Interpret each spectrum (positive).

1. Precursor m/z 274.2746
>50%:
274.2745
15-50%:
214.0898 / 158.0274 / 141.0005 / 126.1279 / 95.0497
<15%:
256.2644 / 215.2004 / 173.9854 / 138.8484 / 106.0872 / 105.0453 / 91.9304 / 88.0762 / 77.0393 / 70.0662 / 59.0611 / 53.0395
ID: Neutral losses: H2O to 256.2644. Ion formula C16H36NO2+; adduct and structure open. Observed at 369 s.

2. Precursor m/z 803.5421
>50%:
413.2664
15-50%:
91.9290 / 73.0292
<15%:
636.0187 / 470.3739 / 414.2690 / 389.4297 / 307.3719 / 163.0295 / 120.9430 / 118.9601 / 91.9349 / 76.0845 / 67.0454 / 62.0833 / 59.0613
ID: Best ion formula, uncertain: C48H76NaO8+. Estimated probability 0.55. Observed at 370 s.

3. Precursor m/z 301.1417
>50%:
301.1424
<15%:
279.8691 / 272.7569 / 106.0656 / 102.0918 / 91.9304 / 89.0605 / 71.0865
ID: Low-mass fragments fit 106.0656 C7H8N+, 89.0605 C4H9O2+, 71.0865 C5H11+. Often a marker: 89.0605 (polyethylene glycol unit); isomers are possible. Observed at 371 s.

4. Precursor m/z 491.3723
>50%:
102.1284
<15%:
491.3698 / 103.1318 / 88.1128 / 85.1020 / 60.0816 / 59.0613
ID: Low-mass fragments fit 102.1284 C6H16N+, 85.1020 C6H13+, 59.0613 C2H7N2+. Observed at 371 s.

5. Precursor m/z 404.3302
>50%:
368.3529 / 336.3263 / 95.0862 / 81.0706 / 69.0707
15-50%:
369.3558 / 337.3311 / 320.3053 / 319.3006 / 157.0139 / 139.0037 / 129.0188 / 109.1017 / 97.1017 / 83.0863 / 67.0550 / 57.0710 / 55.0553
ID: Neutral losses: HCl to 368.3529. Best ion formula, uncertain: C23H47ClNO2+. Estimated probability 0.52. Observed at 372 s.

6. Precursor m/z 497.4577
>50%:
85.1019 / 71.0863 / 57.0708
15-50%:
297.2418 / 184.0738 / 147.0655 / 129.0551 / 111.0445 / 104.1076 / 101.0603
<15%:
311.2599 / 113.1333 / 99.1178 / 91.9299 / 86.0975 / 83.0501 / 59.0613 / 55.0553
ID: Low-mass fragments fit 85.1019 C6H13+, 71.0863 C5H11+, 57.0708 C4H9+. Observed at 375 s.

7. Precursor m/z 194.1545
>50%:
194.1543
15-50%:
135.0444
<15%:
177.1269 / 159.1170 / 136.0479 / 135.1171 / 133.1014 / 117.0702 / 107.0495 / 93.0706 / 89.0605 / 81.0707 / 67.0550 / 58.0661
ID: Neutral losses: H2O + NH3 to 159.1170. Likely formula C12H19NO ([M+H]+, ion C12H20NO+). Observed at 377 s.

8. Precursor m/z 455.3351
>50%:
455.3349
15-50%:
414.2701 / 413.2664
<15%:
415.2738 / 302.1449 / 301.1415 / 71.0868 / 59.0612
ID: Best ion formula, uncertain: C24H48NaO6+. This ion alone may not settle the call. Observed at 377 s.

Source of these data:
Sample origin: Homo sapiens
Instrument: Q-Exactive
Study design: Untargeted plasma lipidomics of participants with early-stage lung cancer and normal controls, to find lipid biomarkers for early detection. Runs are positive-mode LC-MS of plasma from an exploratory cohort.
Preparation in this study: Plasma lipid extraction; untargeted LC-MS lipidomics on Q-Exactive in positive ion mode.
Method: positive mode LC-MS, Q-Exactive
Clinical group: early-stage lung cancer
Material: plasma
Title: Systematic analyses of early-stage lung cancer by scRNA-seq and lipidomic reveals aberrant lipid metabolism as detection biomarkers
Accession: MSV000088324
